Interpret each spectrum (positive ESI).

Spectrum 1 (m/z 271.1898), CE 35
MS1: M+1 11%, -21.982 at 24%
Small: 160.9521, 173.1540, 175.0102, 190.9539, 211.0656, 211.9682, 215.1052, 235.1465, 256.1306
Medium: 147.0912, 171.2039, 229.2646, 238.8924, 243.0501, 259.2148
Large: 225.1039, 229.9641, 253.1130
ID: No confident formula. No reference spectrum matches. tR 5.1 min.

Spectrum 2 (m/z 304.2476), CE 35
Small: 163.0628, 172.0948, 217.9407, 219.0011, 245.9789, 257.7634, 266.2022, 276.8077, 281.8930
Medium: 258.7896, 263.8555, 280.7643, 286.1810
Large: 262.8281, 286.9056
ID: Tentative composition C16H34NO4+. Another ion of the same compound would help confirm this. Much of the strong signal is not assigned to this ion. The spectrum may be mixed. tR 6.2 min.

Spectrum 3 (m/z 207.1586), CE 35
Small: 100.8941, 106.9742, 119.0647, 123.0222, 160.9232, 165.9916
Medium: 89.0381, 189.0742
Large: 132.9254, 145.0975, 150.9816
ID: No confident formula. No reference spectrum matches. The spectrum may be mixed. tR 8.4 min.

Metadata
MS platform: LTQ-FT (Thermo Fisher Scientific)
Run details: blank or medium control
Project: LC-MS analysis of parsley
